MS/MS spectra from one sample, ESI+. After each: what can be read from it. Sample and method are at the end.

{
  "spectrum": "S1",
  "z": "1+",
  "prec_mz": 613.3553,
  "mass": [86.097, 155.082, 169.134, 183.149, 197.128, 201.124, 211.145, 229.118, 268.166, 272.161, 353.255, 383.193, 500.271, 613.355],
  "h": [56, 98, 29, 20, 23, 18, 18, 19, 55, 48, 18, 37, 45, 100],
  "assignment": ["C5H12N+", "C7H11N2O2+", "C9H17N2O+", "C10H19N2O+", "C10H17N2O2+", "C9H17N2O3+", "C11H19N2O2+", "C10H17N2O4+", "C13H22N3O3+", "C12H22N3O4+", "C18H33N4O3+", "C17H27N4O6+", "C22H38N5O8+ (C6H11NO lost)", "C28H49N6O9+ (precursor)"]
}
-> C28H49N6O9+; most likely C28H48N6O9 as [M+H]+. No structure assigned. Confidence 0.82. Retention time: 272 s.

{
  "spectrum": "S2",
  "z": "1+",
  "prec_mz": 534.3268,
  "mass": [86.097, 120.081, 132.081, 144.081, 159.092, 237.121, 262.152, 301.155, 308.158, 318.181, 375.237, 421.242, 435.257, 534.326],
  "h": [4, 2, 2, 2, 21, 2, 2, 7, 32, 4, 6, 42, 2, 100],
  "assignment": ["C5H12N+", "C8H10N+", "C9H10N+", "C10H10N+", "C10H11N2+", "C10H18N2NaO3+", "C12H21N3NaO2+", "", "C13H23N3NaO4+", "C17H24N3O3+", "C18H32N4NaO3+ (C7H13NO3 lost)", "C19H34N4NaO5+ (C6H11NO lost)", "C20H36N4NaO5+ (C5H9NO lost)", "C25H45N5NaO6+ (precursor)"]
}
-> Ion formula probably C25H45N5NaO6+. Another ion of the same compound would help confirm this. Confidence 0.51. Retention time: 273 s.

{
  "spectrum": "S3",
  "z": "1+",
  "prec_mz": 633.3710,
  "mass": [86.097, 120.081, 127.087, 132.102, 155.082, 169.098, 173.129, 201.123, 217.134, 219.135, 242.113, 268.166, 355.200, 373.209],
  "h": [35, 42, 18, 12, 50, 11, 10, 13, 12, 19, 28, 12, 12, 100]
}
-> Low-mass fragments fit 173.129 C8H17N2O2+, 169.098 C8H13N2O2+, 155.082 C7H11N2O2+, 132.102 C6H14NO2+, 127.087 C6H11N2O+, 120.081 C8H10N+, 86.097 C5H12N+. Possible markers: 120.081 (phenylalanine immonium), 86.097 (leucine or isoleucine immonium). Ranked ion formulas (unconfirmed): C29H53N4O11+ 0.09. Retention time: 274 s.

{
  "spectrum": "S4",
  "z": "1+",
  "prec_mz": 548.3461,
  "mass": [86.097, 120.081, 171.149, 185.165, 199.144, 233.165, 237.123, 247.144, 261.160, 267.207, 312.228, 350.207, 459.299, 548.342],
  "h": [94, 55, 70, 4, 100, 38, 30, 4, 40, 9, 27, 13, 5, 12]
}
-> Low-mass fragments fit 171.149 C9H19N2O+, 120.081 C8H10N+, 86.097 C5H12N+. Possible markers: 120.081 (phenylalanine immonium), 86.097 (leucine or isoleucine immonium). Ranked ion formulas (unconfirmed): C31H47N3NaO4+ 0.09. Retention time: 275 s.

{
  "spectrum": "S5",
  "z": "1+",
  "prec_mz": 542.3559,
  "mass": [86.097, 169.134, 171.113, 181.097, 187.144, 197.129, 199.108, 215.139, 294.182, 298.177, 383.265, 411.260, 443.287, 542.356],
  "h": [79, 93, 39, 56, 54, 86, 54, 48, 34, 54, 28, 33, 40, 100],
  "assignment": ["C5H12N+", "C9H17N2O+", "C8H15N2O2+", "C9H13N2O2+", "C9H19N2O2+", "C10H17N2O2+", "C9H15N2O3+", "C10H19N2O3+", "C15H24N3O3+", "C14H24N3O4+", "C19H35N4O4+ (C7H13NO3 lost)", "C20H35N4O5+ (C6H13NO2 lost)", "C21H39N4O6+ (C5H9NO lost)", "C26H48N5O7+ (precursor)"]
}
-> C26H48N5O7+; most likely C26H47N5O7 as [M+H]+. No structure assigned. This scan alone may not settle the call. Confidence 0.81. Retention time: 276 s.

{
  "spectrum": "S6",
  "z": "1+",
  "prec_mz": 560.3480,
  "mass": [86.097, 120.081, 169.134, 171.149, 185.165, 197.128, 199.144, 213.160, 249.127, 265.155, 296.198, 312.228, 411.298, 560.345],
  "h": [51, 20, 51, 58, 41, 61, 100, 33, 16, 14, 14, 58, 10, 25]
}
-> Low-mass fragments fit 171.149 C9H19N2O+, 169.134 C9H17N2O+, 120.081 C8H10N+, 86.097 C5H12N+. Possible markers: 120.081 (phenylalanine immonium), 86.097 (leucine or isoleucine immonium). Ranked ion formulas (unconfirmed): C34H46N3O4+ 0.25. Retention time: 277 s.

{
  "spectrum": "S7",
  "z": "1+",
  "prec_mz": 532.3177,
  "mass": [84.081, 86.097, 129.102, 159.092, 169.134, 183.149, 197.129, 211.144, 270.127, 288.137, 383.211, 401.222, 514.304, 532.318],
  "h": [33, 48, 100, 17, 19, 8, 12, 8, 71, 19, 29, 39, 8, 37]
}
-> Low-mass fragments fit 169.134 C9H17N2O+, 159.092 C10H11N2+, 129.102 C6H13N2O+, 86.097 C5H12N+, 84.081 C5H10N+. Possible markers: 159.092 (tryptophan immonium), 86.097 (leucine or isoleucine immonium), 84.081 (lysine or pipecolate immonium). Ranked ion formulas (unconfirmed): C32H42N3O4+ 0.38. Retention time: 277 s.

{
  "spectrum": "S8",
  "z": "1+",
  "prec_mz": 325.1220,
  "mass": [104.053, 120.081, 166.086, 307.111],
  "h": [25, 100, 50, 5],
  "assignment": ["C4H10NS+", "C8H10N+", "C9H12NO2+ (C6H9NO2S lost)", "C15H19N2O3S+ (H2O lost)"]
}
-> [M+H]+ of C15H20N2O4S; probably N-formylmethionylphenylalanine, CSCCC(NC=O)C(=O)NC(Cc1ccccc1)C(=O)O or a near isomer. Class: Carboxylic acids and derivatives. Confidence 0.75. Retention time: 277 s.
Ranked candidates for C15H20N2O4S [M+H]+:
  N-formylmethionylphenylalanine, CSCCC(NC=O)C(=O)NC(Cc1ccccc1)C(=O)O (0.75)
  other (0.25)

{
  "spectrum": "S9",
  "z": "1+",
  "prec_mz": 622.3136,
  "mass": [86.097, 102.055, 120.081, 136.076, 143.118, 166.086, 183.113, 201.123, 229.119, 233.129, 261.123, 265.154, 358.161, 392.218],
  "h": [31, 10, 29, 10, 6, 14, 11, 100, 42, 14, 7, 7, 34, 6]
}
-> Low-mass fragments fit 166.086 C9H12NO2+, 143.118 C7H15N2O+, 136.076 C8H10NO+, 120.081 C8H10N+, 102.055 C4H8NO2+, 86.097 C5H12N+. Possible markers: 120.081 (phenylalanine immonium), 86.097 (leucine or isoleucine immonium). Retention time: 278 s.

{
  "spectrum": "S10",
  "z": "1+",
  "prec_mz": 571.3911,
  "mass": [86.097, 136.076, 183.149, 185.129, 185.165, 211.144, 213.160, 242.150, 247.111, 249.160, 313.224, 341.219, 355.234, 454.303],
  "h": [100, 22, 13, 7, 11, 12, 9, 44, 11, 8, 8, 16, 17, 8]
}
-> Low-mass fragments fit 136.076 C8H10NO+, 86.097 C5H12N+. Possible markers: 136.076 (tyrosine immonium), 86.097 (leucine or isoleucine immonium). Retention time: 279 s.

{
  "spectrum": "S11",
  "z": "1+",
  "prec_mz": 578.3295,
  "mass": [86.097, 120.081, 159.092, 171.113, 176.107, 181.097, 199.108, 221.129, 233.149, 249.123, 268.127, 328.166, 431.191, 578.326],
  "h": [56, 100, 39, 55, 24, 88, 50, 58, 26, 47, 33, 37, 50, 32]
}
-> Low-mass fragments fit 171.113 C8H15N2O2+, 159.092 C10H11N2+, 120.081 C8H10N+, 86.097 C5H12N+. Possible markers: 159.092 (tryptophan immonium), 120.081 (phenylalanine immonium), 86.097 (leucine or isoleucine immonium). Retention time: 279 s.

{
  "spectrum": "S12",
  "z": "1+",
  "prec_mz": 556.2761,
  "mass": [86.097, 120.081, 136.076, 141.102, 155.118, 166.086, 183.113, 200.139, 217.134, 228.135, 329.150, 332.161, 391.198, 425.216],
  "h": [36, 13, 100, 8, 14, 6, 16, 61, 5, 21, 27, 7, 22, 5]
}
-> Low-mass fragments fit 166.086 C9H12NO2+, 155.118 C8H15N2O+, 141.102 C7H13N2O+, 136.076 C8H10NO+, 120.081 C8H10N+, 86.097 C5H12N+. Possible markers: 136.076 (tyrosine immonium), 86.097 (leucine or isoleucine immonium). Retention time: 280 s.

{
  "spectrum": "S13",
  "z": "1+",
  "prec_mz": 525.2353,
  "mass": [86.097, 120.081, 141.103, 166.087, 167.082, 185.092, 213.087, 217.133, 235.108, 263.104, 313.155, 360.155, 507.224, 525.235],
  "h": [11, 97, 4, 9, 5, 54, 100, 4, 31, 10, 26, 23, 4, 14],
  "assignment": ["C5H12N+", "C8H10N+", "C7H13N2O+", "C9H12NO2+", "C8H11N2O2+", "C8H13N2O3+", "C9H13N2O4+", "C13H17N2O+", "C12H15N2O3+", "C13H15N2O4+", "C18H21N2O3+", "C18H22N3O5+ (C9H11NO2 lost)", "C27H31N4O6+ (H2O lost)", "C27H33N4O7+ (precursor)"]
}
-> Ion formula probably C27H33N4O7+. Confidence 0.51. Retention time: 281 s.

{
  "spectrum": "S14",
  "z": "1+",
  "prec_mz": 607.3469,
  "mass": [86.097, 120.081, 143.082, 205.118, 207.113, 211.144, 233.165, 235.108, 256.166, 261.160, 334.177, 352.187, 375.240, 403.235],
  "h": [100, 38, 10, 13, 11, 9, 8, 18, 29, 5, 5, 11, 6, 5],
  "assignment": ["C5H12N+", "C8H10N+", "C6H11N2O2+", "C8H17N2O4+", "C11H15N2O2+", "C11H19N2O2+", "C14H21N2O+", "C12H15N2O3+", "C12H22N3O3+", "C15H21N2O2+", "C17H24N3O4+", "C17H26N3O5+", "C20H31N4O3+", ""]
}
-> C29H47N6O8+; most likely C29H46N6O8 as [M+H]+. No structure assigned. Class: Polypeptides. Confidence 0.83. Retention time: 283 s.

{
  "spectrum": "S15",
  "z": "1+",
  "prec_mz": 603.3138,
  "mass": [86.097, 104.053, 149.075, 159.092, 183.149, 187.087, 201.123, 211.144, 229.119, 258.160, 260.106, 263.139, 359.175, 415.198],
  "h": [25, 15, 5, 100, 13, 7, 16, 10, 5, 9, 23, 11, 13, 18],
  "assignment": ["C5H12N+", "", "", "C10H11N2+", "C10H19N2O+", "C11H11N2O+", "C9H17N2O3+", "C11H19N2O2+", "", "C15H20N3O+", "C18H14NO+", "C14H19N2O3+", "", "C21H27N4O5+ (C8H16N2O3 lost)"]
}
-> Ion formula probably C29H43N6O8+. Confidence 0.58. Retention time: 283 s.

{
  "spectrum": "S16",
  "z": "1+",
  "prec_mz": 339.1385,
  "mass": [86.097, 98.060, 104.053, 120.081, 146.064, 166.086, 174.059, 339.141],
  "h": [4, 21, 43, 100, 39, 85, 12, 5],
  "assignment": ["C5H12N+", "C5H8NO+", "C4H10NS+", "C8H10N+", "C6H12NOS+ (C10H11NO3 lost)", "C9H12NO2+ (C7H11NO2S lost)", "C7H12NO2S+ (C9H11NO2 lost)", "C16H23N2O4S+ (precursor)"]
}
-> [M+H]+ of C16H22N2O4S; probably N-acetyl-methionyl-phenylalanine, CSCCC(NC(C)=O)C(=O)NC(Cc1ccccc1)C(=O)O or a near isomer. Class: Carboxylic acids and derivatives. Confidence 0.78. Retention time: 284 s.
Ranked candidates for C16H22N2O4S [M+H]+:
  N-acetyl-methionyl-phenylalanine, CSCCC(NC(C)=O)C(=O)NC(Cc1ccccc1)C(=O)O (0.78)
  other (0.22)

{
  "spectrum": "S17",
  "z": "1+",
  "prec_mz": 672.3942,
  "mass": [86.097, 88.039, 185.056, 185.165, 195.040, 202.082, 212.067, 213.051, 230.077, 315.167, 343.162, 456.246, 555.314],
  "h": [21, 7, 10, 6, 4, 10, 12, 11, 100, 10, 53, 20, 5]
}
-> Low-mass fragments fit 88.039 C3H6NO2+, 86.097 C5H12N+. Possible markers: 86.097 (leucine or isoleucine immonium). Retention time: 285 s.

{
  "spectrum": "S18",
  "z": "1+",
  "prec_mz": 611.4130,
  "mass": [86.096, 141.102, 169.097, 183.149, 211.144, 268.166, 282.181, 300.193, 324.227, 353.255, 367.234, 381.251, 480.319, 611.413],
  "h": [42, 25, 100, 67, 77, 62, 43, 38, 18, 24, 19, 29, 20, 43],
  "assignment": ["C5H12N+", "C7H13N2O+", "C8H13N2O2+", "C10H19N2O+", "C11H19N2O2+", "C13H22N3O3+", "C14H24N3O3+", "C14H26N3O4+", "C17H30N3O3+", "C18H33N4O3+", "C18H31N4O4+", "C21H35NO5+•", "", "C30H55N6O7+ (precursor)"]
}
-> C30H55N6O7+; most likely C30H54N6O7 as [M+H]+. No structure assigned. Confidence 0.83. Retention time: 285 s.
Ranked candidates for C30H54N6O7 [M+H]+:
  CCC(CC)NC(=O)NC(C(=O)NC(CC(=O)N1CCCC1)C(=O)NC(CC(=O)O)C(=O)NC(C)C(C)(C)C)C(C)(C)C (0.08)
  CCC(C)C(N)C(=O)NC(C)C(=O)N1CCCC1C(=O)NC(C(=O)NC(C(=O)NC(C(=O)O)C(C)CC)C(C)C)C(C)C (in silico) (0.08)
  CCC(C)C(N)C(=O)N1CCCC1C(=O)NC(C(=O)NCC(=O)NC(CC(C)C)C(=O)NC(C(=O)O)C(C)CC)C(C)C (0.06)
  other (0.78)

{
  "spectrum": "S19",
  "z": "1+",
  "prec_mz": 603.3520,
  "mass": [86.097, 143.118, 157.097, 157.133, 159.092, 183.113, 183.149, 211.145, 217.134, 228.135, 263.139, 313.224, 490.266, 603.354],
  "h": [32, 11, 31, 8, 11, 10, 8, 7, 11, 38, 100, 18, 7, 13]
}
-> Low-mass fragments fit 159.092 C10H11N2+, 157.133 C8H17N2O+, 157.097 C7H13N2O2+, 143.118 C7H15N2O+, 86.097 C5H12N+. Possible markers: 86.097 (leucine or isoleucine immonium). Retention time: 287 s.

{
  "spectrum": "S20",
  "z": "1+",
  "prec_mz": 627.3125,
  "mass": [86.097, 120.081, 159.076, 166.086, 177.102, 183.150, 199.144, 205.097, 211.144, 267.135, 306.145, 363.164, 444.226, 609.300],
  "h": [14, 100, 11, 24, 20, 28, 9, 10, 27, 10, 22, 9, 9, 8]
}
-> Low-mass fragments fit 166.086 C9H12NO2+, 159.076 C6H11N2O3+, 120.081 C8H10N+, 86.097 C5H12N+. Possible markers: 120.081 (phenylalanine immonium). Retention time: 287 s.

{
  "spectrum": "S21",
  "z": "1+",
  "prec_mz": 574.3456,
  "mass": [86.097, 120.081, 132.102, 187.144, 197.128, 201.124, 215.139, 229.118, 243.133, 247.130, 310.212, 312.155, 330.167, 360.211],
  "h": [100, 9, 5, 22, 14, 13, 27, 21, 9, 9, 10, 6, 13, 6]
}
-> Low-mass fragments fit 132.102 C6H14NO2+, 120.081 C8H10N+, 86.097 C5H12N+. Possible markers: 86.097 (leucine or isoleucine immonium). Retention time: 288 s.

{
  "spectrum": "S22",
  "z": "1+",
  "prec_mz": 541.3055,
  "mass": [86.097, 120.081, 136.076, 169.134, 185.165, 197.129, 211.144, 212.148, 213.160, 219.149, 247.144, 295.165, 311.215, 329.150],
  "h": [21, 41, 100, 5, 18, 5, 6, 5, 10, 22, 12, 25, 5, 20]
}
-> Ranked ion formulas (unconfirmed): C26H45N4O6S+ 0.52. The first would be C26H44N4O6S as [M+H]+. Under C26H45N4O6S+: assigned ions: 329.150 C10H25N4O6S+, 311.215 C17H31N2OS+, 295.165 C15H23N2O4+, 247.144 C14H19N2O2+, 219.149 C13H19N2O+, 213.160 C11H21N2O2+, 212.148 C12H22NS+, 211.144 C11H19N2O2+, 197.129 C10H17N2O2+, 185.165 C10H21N2O+, 169.134 C9H17N2O+, 136.076 C8H10NO+, 120.081 C8H10N+, 86.097 C5H12N+. Retention time: 289 s.

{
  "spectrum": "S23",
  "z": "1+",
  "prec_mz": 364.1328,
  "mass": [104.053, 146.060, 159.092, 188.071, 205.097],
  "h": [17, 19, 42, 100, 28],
  "assignment": ["C4H10NS+", "C9H8NO+", "C10H11N2+", "C11H10NO2+ (C6H12N2O2S lost)", "C11H13N2O2+ (C6H9NO2S lost)"]
}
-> [M+H]+ of C17H21N3O4S; a weak lead is CSCCC(NC=O)C(=O)NC(Cc1c[nH]c2ccccc12)C(=O)O or something close to it. Class: Carboxylic acids and derivatives. Confidence 0.60. Retention time: 291 s.
Ranked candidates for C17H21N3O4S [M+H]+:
  CSCCC(NC=O)C(=O)NC(Cc1c[nH]c2ccccc12)C(=O)O (0.60)
  other (0.40)

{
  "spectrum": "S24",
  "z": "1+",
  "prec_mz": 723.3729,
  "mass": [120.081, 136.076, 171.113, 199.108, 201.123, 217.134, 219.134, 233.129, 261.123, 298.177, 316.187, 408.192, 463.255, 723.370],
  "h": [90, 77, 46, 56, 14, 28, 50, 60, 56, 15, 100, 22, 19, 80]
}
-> Low-mass fragments fit 171.113 C8H15N2O2+, 136.076 C8H10NO+, 120.081 C8H10N+. Possible markers: 136.076 (tyrosine immonium), 120.081 (phenylalanine immonium). Retention time: 293 s.

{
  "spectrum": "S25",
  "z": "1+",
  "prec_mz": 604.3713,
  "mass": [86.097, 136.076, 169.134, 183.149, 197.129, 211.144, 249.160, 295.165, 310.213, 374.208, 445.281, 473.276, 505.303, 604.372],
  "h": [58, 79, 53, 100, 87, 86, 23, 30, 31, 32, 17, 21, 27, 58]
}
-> Low-mass fragments fit 169.134 C9H17N2O+, 136.076 C8H10NO+, 86.097 C5H12N+. Possible markers: 136.076 (tyrosine immonium), 86.097 (leucine or isoleucine immonium). Ranked ion formulas (unconfirmed): C31H50N5O7+ 0.19. Retention time: 295 s.

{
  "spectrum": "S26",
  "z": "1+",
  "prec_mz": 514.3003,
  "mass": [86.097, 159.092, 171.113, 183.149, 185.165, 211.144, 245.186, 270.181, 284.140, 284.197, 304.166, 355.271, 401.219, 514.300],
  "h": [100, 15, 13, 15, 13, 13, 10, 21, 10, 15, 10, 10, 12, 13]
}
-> Low-mass fragments fit 171.113 C8H15N2O2+, 159.092 C10H11N2+, 86.097 C5H12N+. Possible markers: 159.092 (tryptophan immonium), 86.097 (leucine or isoleucine immonium). Retention time: 296 s.

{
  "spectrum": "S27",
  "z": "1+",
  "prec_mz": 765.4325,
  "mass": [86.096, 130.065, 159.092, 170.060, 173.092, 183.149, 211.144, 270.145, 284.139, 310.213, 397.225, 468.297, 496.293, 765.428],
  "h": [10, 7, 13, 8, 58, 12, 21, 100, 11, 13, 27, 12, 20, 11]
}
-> Low-mass fragments fit 173.092 C7H13N2O3+, 130.065 C9H8N+, 86.096 C5H12N+. Retention time: 297 s.

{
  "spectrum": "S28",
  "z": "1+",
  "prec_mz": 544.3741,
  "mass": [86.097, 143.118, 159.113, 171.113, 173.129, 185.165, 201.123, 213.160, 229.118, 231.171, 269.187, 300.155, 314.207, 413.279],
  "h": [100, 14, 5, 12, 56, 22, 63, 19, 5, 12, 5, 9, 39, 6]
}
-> Low-mass fragments fit 173.129 C8H17N2O2+, 171.113 C8H15N2O2+, 159.113 C7H15N2O2+, 143.118 C7H15N2O+, 86.097 C5H12N+. Possible markers: 86.097 (leucine or isoleucine immonium). Ranked ion formulas (unconfirmed): C31H50N3O5+ 0.41. Retention time: 298 s.

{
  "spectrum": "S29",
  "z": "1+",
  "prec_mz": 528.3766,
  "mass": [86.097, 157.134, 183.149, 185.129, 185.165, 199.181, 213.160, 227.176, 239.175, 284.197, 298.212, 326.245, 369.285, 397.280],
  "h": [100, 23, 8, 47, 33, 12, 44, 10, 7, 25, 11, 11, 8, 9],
  "assignment": ["C5H12N+", "C8H17N2O+", "C10H19N2O+", "C9H17N2O2+", "C10H21N2O+", "C11H23N2O+", "C11H21N2O2+", "C12H23N2O2+", "C13H23N2O2+", "C14H26N3O3+", "C15H28N3O3+", "", "C19H37N4O3+ (C7H13NO3 lost)", "C20H37N4O4+ (C6H13NO2 lost)"]
}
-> [M+H]+ of C26H49N5O6; a weak lead is CC(C)CC(N)C(=O)NC(C(=O)NC(C)C(=O)NC(CC(C)C)C(=O)NC(CC(C)C)C(=O)O)C(C)C or something close to it. Confidence 0.51. Retention time: 301 s.

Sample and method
Sample origin: Escherichia coli
Acquired on: Q Exactive
Preparation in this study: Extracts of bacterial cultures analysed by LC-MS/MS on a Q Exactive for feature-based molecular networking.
Strain: Nissle
Project: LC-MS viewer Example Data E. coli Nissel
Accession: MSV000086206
